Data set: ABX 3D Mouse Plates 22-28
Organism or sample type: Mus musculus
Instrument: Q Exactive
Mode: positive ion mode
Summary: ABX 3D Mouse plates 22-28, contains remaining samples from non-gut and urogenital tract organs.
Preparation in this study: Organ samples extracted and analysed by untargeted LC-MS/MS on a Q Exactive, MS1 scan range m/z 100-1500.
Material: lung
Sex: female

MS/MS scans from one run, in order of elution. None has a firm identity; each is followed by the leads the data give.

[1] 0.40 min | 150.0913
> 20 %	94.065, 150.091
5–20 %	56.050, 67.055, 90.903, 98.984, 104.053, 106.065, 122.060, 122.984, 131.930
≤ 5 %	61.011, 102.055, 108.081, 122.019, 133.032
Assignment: Composition C9H12NO+; not identified further.

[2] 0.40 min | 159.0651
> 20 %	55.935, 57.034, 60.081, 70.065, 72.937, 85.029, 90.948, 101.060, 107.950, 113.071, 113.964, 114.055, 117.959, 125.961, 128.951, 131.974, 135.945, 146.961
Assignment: Fragments with one fitting formula: 114.055 C5H8NO2+, 113.071 C5H9N2O+, 101.060 C5H9O2+, 85.029 C4H5O2+, 57.034 C3H5O+. Commonly read as 85.029 (the acylcarnitine marker), though other structures fit.

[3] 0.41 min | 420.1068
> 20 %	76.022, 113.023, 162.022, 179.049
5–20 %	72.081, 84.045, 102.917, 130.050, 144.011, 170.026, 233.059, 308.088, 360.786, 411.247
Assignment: Ion C15H22N3O9S+, likely [M+H]+ of C15H21N3O9S; structure open.
Peak assignments: 72.081 = C4H10N+ | 76.022 = C2H6NS+ | 84.045 = C4H6NO+ | 113.023 = C5H5O3+ | 130.050 = C5H8NO3+ | 144.011 = C5H6NO2S+ | 162.022 = C5H8NO3S+ | 170.026 = C7H8NO2S+ | 233.059 = C8H13N2O4S+ | 308.088 = C13H14N3O6+

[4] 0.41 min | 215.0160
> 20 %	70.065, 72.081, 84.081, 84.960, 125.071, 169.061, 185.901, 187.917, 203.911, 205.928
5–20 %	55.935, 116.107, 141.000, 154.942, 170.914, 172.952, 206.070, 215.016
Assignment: Likely inorganic or metal-containing ion. A better scan would help confirm this.

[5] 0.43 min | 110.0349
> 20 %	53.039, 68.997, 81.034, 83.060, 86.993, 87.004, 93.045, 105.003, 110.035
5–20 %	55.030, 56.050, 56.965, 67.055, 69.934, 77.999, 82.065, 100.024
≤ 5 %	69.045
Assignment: Composition C4H4N3O+; not identified further. May be an in-source fragment.

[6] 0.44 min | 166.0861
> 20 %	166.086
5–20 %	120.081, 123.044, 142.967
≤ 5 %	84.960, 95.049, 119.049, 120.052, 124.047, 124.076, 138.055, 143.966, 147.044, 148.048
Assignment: Ion C9H12NO2+, likely [M+H]+ of C9H11NO2; structure open.
Possible structures for C9H11NO2 [M+H]+ (probability): Phenylalanine, NC(Cc1ccccc1)C(=O)O (0.16) | Norsalsolinol, Oc1cc2c(cc1O)CNCC2 (0.04) | not listed (0.80)
Peak assignments: 95.049 = C6H7O+ loss of C3H5NO | 119.049 = C8H7O+ loss of CH5NO | 120.081 = C8H10N+ loss of CH2O2 | 123.044 = C7H7O2+ loss of C2H5N | 124.076 = C7H10NO+ loss of C2H2O | 138.055 = C7H8NO2+ loss of C2H4 | 166.086 = C9H12NO2+ precursor

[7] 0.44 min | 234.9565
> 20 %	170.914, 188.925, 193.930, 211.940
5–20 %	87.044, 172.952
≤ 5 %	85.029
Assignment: Likely inorganic or metal-containing ion.

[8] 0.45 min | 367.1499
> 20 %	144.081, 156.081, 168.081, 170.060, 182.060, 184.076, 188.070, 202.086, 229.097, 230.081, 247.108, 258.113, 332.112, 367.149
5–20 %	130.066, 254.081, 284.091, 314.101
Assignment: Mass differences fit H2O + NH3 to 332.112. Tentative formulas, best first: C17H23N2O7+ (score 0.89, explains 94%). Assuming C17H23N2O7+: assigned ions: 332.112 C17H18NO6+, 284.091 C16H14NO4+, 258.113 C15H16NO3+, 254.081 C15H12NO3+, 247.108 C13H15N2O3+, 230.081 C13H12NO3+, 229.097 C13H13N2O2+, 202.086 C12H12NO2+, 188.070 C11H10NO2+, 184.076 C12H10NO+, 182.060 C12H8NO+, 170.060 C11H8NO+, 168.081 C12H10N+, 156.081 C11H10N+, 144.081 C10H10N+, 130.066 C9H8N+.
